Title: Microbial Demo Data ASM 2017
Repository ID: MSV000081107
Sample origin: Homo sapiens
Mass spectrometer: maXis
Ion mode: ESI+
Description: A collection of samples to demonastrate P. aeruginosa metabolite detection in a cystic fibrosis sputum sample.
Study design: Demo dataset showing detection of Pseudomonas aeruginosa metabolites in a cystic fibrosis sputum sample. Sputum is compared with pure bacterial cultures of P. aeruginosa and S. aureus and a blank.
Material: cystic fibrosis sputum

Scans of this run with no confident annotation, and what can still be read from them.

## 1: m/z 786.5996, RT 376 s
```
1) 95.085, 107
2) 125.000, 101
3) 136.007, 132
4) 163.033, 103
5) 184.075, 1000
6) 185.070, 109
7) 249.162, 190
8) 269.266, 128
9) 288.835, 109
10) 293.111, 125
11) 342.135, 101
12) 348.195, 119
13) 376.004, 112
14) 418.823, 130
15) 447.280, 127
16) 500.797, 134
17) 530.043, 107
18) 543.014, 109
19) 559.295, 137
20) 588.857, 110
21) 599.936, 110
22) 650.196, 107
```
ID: Best ion formula, uncertain: C44H85NO8P+.

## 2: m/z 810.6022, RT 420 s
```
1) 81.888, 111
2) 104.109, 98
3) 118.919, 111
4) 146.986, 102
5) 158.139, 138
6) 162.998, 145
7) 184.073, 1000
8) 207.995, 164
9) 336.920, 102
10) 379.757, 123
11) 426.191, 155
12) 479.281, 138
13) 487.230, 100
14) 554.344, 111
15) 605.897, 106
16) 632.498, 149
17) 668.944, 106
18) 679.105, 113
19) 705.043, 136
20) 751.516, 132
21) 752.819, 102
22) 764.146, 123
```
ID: Likely the lipid PC 38:4 (C46H84NO8P, [M+H]+).

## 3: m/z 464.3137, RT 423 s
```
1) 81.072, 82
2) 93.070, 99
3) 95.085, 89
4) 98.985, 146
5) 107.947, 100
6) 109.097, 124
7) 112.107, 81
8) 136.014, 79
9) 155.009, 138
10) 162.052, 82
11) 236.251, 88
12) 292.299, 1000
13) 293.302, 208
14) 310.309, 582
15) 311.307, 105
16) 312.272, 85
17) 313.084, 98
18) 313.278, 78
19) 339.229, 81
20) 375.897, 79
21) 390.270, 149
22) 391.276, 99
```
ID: A weak lead: LPE O-18:2, C23H46NO6P, [M+H]+.

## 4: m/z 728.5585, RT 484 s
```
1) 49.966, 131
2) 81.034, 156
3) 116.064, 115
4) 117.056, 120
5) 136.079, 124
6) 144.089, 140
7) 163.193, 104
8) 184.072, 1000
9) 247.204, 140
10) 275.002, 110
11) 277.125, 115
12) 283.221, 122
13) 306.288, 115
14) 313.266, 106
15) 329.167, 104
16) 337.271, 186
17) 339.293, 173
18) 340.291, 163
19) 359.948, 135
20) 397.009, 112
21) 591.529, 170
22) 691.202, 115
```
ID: Best ion formula, uncertain: C41H79NO7P+.

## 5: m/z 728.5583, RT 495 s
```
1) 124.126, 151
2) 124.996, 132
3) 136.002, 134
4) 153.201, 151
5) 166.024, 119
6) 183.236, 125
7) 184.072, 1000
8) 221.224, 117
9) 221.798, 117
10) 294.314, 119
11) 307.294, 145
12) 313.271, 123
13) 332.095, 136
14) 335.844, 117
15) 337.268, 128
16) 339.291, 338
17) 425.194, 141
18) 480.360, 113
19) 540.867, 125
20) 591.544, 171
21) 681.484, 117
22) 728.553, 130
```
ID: Best ion formula, uncertain: C41H79NO7P+.

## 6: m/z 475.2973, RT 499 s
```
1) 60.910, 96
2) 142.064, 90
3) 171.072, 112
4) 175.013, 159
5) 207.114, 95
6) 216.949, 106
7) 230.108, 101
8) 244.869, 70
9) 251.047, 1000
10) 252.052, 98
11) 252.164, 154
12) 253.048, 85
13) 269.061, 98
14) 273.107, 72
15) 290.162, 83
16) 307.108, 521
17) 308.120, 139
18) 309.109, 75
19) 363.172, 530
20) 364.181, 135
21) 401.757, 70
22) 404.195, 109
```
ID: Best ion formula, uncertain: C28H44O4P+. Likely class: Organic phosphoric acids and derivatives.
Peak formulas, by exact mass: 207.114: C9H20O3P+; 230.108: C18H14+•; 251.047: C12H12O4P+; 363.172: C20H28O4P+ loss of C8H16; 364.181: C20H29O4P+•
Possible structures for C28H43O4P [M+H]+ (probability): CC(C)(C)CC(C)(C)c1ccc(OP(=O)(O)Oc2ccc(C(C)(C)CC(C)(C)C)cc2)cc1: 20%; bis(4-tert-butylphenyl) 2-ethylhexyl phosphate, CCCCC(CC)COP(=O)(Oc1ccc(C(C)(C)C)cc1)Oc1ccc(C(C)(C)C)cc1: 17%; 2-hexyldecyl diphenyl phosphate, CCCCCCCCC(CCCCCC)COP(=O)(Oc1ccccc1)Oc1ccccc1: 5%; none of these: 58%

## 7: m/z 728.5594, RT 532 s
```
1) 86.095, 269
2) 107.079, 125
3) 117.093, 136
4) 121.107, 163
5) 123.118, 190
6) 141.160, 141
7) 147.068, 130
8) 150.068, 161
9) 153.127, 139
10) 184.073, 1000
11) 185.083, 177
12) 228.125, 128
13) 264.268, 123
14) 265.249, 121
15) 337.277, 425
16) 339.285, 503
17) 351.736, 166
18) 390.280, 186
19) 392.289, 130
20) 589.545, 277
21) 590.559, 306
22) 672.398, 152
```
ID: A weak lead: PC 33:1, C41H80NO8P, [M+H-H2O]+.

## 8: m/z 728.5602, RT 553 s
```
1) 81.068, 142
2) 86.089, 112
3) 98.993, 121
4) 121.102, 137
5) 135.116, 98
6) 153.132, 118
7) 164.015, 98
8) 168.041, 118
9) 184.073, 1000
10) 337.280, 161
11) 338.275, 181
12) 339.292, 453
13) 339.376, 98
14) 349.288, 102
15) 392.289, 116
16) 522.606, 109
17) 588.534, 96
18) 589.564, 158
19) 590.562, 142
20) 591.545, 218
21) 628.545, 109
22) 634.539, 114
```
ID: Best ion formula, uncertain: C41H79NO7P+. This scan alone may not settle the call.

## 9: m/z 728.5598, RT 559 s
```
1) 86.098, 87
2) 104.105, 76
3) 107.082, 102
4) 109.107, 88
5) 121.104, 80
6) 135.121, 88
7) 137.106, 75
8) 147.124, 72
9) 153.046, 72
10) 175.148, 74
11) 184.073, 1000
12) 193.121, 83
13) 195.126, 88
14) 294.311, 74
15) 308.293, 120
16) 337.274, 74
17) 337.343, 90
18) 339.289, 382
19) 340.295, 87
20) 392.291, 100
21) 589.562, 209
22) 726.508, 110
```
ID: Best ion formula, uncertain: C41H79NO7P+.
Peak formulas, by exact mass: 175.148: C13H19+; 337.274: C21H37O3+; 339.289: C21H39O3+

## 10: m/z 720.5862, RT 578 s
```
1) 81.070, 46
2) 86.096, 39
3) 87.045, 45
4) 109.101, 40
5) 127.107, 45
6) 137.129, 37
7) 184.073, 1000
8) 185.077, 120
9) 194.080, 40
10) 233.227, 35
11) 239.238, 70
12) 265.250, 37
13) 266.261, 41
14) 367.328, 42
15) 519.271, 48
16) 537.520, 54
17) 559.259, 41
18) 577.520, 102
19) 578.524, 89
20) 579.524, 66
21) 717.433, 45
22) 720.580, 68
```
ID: Likely the lipid PC O-32:0 (C40H82NO7P, [M+H]+).
Peak formulas, by exact mass: 81.070: C6H9+; 109.101: C8H13+; 577.520: C37H69O4+ loss of C3H14NO3P

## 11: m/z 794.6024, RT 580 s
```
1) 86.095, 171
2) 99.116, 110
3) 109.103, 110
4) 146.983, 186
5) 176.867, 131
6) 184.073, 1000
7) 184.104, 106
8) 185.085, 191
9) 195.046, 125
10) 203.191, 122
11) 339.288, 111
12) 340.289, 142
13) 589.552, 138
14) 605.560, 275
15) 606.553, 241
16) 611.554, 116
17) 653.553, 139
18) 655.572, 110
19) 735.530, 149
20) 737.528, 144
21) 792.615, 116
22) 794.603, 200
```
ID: A weak lead: PC O-38:5, C46H84NO7P, [M+H]+.

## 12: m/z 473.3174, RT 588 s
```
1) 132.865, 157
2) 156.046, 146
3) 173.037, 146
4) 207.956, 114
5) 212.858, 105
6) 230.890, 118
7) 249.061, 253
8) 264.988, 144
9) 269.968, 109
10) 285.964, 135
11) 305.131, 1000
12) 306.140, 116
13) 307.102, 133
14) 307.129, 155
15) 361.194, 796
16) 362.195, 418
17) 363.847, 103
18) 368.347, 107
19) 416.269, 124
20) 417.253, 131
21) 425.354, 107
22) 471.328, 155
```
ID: Ion formula C29H46O3P+; adduct and structure open. This scan alone may not settle the call. Much of the strong signal is not assigned to this ion.

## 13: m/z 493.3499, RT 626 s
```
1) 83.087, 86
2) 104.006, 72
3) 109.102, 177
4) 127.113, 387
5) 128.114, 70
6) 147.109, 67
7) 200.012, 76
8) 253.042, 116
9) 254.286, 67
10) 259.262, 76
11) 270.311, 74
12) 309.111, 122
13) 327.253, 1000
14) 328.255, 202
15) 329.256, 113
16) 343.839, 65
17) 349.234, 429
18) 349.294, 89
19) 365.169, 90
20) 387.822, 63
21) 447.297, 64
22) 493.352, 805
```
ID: Best ion formula, uncertain: C27H50NaO6+.
Peak formulas, by exact mass: 127.113: C8H15O+; 327.253: C19H35O4+ loss of C8H15NaO2; 349.234: C19H34NaO4+ loss of C8H16O2; 349.294: C19H41O5+ loss of C8H9NaO; 493.352: precursor

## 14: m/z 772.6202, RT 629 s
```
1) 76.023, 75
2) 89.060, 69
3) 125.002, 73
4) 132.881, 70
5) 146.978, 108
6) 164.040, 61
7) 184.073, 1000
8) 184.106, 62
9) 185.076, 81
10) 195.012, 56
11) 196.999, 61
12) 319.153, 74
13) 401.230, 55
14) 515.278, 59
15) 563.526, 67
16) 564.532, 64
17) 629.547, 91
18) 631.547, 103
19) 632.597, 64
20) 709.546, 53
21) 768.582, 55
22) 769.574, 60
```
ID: Likely formula C44H86NO7P ([M+H]+, ion C44H87NO7P+). Likely class: Glycerophospholipids.
Peak formulas, by exact mass: 632.597: C41H78NO3+ loss of C3H9O4P

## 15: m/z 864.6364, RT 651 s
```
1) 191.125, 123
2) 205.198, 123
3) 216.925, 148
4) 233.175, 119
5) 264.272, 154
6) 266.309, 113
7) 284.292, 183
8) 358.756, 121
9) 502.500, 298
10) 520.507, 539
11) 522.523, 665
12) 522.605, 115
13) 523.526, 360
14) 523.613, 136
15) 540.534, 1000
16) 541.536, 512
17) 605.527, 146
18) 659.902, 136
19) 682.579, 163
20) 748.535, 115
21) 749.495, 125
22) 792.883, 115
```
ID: A weak lead: Hex2Cer 34:0;O2, C46H89NO13, [M+H]+.

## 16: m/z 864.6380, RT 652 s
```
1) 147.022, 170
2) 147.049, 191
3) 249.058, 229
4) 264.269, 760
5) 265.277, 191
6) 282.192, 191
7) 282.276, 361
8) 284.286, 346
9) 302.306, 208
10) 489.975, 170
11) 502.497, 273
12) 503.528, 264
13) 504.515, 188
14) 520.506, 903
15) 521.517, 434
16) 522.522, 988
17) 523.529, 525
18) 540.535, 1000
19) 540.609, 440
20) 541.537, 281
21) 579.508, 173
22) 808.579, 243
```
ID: Likely formula C46H89NO13 ([M+H]+, ion C46H90NO13+).

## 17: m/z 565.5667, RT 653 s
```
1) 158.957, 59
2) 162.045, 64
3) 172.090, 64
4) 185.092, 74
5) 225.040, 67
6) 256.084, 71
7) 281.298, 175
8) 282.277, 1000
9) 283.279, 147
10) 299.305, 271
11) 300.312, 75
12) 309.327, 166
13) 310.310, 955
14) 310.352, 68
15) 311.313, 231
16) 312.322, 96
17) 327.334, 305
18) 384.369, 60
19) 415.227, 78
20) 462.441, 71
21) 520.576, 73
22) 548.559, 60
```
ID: Ion formula C36H73N2O2+; adduct and structure open.

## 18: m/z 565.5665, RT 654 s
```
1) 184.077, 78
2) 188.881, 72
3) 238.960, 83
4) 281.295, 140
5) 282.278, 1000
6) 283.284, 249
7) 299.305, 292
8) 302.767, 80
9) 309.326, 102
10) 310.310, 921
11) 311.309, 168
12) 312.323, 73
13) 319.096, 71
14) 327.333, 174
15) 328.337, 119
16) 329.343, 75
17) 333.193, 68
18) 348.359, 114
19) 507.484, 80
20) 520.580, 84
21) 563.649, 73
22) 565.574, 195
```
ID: Best ion formula, uncertain: C36H73N2O2+.

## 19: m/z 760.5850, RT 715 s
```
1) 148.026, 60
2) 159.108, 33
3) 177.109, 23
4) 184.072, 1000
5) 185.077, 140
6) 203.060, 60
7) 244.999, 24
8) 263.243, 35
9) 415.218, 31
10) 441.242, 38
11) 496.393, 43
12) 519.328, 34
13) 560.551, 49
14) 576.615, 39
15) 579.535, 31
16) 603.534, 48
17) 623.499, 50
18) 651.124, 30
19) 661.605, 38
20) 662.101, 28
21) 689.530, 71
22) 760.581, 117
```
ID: Best ion formula, uncertain: C42H83NO8P+. Likely class: Glycerophospholipids.
Peak formulas, by exact mass: 603.534: C39H71O4+ loss of C3H12NO4P; 760.581: precursor

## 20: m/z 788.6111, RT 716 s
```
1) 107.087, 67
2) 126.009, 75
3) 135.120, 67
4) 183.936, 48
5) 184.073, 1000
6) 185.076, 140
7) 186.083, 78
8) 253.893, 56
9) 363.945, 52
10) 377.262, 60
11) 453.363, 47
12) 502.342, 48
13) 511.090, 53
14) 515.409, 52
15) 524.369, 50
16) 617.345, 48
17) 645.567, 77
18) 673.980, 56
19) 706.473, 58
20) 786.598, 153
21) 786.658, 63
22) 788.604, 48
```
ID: Likely the lipid PC 36:1 (C44H86NO8P, [M+H]+).

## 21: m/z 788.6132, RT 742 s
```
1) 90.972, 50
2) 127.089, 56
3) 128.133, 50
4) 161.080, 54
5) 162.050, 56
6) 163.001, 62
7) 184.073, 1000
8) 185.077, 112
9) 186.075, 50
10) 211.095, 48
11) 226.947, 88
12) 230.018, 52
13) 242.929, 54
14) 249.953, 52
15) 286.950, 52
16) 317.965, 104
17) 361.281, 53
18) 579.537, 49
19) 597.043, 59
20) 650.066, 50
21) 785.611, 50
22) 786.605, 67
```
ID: Likely the lipid PC 36:1 (C44H86NO8P, [M+H]+).
Peak formulas, by exact mass: 161.080: C7H13O4+; 163.001: CH8O7P+

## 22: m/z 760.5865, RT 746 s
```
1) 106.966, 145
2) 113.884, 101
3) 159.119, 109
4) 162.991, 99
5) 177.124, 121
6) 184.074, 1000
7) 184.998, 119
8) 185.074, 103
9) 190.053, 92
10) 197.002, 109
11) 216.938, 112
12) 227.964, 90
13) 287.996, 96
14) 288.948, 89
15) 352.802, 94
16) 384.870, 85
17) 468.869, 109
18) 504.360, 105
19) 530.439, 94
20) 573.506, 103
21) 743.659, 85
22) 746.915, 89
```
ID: Best ion formula, uncertain: C42H83NO8P+.
